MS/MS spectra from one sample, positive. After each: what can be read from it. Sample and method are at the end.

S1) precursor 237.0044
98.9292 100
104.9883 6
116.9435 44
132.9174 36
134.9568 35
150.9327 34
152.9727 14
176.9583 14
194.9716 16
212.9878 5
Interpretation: Likely inorganic or metal-containing ion. (p = 0.80). RT = 1.7 min

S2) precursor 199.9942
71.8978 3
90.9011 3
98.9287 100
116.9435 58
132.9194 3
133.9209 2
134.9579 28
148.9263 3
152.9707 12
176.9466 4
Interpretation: Likely inorganic or metal-containing ion. (p = 0.80). RT = 1.5 min

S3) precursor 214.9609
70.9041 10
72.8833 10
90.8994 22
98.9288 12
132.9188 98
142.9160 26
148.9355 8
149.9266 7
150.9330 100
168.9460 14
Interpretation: Likely inorganic or metal-containing ion. (p = 0.80). RT = 1.2 min

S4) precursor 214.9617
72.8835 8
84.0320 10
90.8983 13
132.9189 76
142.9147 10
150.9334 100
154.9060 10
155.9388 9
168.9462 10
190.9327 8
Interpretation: Likely inorganic or metal-containing ion. (p = 0.80). RT = 0.2 min

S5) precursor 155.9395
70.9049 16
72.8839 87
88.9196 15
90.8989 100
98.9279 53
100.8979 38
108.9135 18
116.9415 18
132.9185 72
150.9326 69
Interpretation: Likely inorganic or metal-containing ion. (p = 0.80). RT = 0.0 min

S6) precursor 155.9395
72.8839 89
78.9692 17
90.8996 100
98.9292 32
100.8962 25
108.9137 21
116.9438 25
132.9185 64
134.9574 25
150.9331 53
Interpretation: Likely inorganic or metal-containing ion. (p = 0.80). RT = 0.1 min

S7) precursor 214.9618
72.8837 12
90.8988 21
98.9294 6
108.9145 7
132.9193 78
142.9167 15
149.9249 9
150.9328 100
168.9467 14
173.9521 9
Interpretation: Likely inorganic or metal-containing ion. (p = 0.80). RT = 1.1 min

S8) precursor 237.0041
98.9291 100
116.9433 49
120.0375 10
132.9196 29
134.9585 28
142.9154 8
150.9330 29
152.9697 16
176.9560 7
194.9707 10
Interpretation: Likely inorganic or metal-containing ion. (p = 0.80). RT = 1.1 min

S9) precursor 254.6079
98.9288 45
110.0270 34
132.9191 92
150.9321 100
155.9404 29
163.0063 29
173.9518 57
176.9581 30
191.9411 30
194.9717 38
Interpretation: Likely inorganic or metal-containing ion. (p = 0.80). RT = 0.8 min

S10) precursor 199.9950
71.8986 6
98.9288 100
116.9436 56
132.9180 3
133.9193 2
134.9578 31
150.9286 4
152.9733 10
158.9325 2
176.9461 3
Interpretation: Likely inorganic or metal-containing ion. (p = 0.80). RT = 1.5 min

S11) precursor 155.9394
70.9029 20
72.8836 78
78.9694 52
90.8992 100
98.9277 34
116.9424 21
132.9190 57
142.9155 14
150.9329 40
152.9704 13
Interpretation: Likely inorganic or metal-containing ion. (p = 0.80). RT = 0.7 min

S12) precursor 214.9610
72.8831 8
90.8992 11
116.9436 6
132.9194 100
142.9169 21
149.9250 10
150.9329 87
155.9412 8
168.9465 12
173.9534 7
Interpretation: Likely inorganic or metal-containing ion. (p = 0.80). RT = 1.8 min

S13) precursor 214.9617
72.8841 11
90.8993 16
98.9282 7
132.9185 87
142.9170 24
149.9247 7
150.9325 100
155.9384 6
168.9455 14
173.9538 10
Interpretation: Likely inorganic or metal-containing ion. (p = 0.80). RT = 1.2 min

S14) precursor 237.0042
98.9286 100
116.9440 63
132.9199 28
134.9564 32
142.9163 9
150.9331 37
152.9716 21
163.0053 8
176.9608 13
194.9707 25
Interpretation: Likely inorganic or metal-containing ion. (p = 0.80). RT = 1.8 min

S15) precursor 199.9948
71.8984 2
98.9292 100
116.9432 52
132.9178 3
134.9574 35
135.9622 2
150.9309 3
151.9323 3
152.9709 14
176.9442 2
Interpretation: Likely inorganic or metal-containing ion. (p = 0.80). RT = 1.7 min

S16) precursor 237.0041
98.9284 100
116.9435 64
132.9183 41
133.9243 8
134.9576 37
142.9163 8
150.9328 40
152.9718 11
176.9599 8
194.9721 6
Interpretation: Likely inorganic or metal-containing ion. (p = 0.80). RT = 1.2 min

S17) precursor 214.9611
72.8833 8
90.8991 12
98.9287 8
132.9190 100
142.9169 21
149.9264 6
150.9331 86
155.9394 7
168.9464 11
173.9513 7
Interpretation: Likely inorganic or metal-containing ion. (p = 0.80). RT = 1.8 min

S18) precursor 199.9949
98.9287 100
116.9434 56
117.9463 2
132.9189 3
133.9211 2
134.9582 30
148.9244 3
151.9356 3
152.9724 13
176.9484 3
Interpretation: Likely inorganic or metal-containing ion. (p = 0.80). RT = 1.6 min

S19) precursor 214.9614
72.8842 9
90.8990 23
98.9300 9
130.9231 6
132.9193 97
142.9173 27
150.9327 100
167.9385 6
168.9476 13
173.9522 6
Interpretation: Likely inorganic or metal-containing ion. (p = 0.80). RT = 1.2 min

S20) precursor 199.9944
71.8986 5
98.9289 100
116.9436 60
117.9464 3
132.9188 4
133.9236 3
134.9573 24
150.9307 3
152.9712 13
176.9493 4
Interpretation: Likely inorganic or metal-containing ion. (p = 0.80). RT = 1.7 min

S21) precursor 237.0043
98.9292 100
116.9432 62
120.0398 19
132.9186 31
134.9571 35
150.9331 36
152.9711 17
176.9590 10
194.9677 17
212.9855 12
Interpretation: Likely inorganic or metal-containing ion. (p = 0.80). RT = 1.2 min

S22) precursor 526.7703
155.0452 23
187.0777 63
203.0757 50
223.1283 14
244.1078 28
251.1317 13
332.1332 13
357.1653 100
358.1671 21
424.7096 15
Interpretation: Fragments with one fitting formula: 155.0452 C6H7N2O3+. RT = 2.3 min

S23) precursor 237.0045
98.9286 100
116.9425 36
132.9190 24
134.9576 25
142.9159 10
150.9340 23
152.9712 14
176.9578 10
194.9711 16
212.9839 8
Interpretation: Likely inorganic or metal-containing ion. (p = 0.80). RT = 1.7 min

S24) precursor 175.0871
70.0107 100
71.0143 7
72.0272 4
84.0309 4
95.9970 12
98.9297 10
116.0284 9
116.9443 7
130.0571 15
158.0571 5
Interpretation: Likely inorganic or metal-containing ion. This scan alone may not settle the call. (p = 0.78). RT = 0.3 min

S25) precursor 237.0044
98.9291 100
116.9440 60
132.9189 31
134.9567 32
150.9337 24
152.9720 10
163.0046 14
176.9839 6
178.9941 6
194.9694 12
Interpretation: Likely inorganic or metal-containing ion. (p = 0.80). RT = 1.8 min

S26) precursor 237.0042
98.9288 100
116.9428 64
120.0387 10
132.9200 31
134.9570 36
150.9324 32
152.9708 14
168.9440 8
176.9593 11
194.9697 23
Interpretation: Likely inorganic or metal-containing ion. (p = 0.80). RT = 1.1 min

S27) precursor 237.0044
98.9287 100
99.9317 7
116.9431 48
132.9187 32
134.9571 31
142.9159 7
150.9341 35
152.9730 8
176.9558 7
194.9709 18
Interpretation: Likely inorganic or metal-containing ion. (p = 0.80). RT = 1.7 min

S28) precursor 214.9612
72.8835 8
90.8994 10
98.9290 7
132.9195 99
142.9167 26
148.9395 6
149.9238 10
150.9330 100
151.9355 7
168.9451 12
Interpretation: Likely inorganic or metal-containing ion. (p = 0.80). RT = 1.8 min

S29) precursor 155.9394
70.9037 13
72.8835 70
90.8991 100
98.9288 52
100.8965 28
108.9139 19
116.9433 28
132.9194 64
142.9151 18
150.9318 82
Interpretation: Likely inorganic or metal-containing ion. (p = 0.80). RT = 0.1 min

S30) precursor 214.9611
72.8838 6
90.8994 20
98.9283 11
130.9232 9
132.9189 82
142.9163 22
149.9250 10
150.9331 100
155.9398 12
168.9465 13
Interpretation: Likely inorganic or metal-containing ion. (p = 0.80). RT = 1.0 min

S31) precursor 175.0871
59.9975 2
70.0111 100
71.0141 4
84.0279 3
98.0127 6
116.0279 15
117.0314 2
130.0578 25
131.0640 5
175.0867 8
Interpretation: Likely inorganic or metal-containing ion. This scan alone may not settle the call. (p = 0.78). RT = 0.2 min

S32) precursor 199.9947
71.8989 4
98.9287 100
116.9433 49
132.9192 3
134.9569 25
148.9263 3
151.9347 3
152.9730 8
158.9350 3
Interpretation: Likely inorganic or metal-containing ion. (p = 0.80). RT = 1.4 min

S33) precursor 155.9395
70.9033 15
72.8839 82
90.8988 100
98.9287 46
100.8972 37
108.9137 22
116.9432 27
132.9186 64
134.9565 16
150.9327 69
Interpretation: Likely inorganic or metal-containing ion. (p = 0.80). RT = 0.0 min

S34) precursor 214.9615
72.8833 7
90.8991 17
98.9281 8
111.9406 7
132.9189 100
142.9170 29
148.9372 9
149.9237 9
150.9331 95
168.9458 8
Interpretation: Likely inorganic or metal-containing ion. (p = 0.80). RT = 1.2 min

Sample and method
Organism: Akkermansia muciniphila
Acquired on: impact HD
Study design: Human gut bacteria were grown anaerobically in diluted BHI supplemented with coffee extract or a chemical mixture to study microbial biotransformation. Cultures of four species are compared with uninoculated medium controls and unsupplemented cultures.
Setting: anaerobic
Medium: diluted BHI
Extract: 50% methanol-water
Time: 48 h
Strain: ATCC BAA-835
Treatment: coffee extract
Title: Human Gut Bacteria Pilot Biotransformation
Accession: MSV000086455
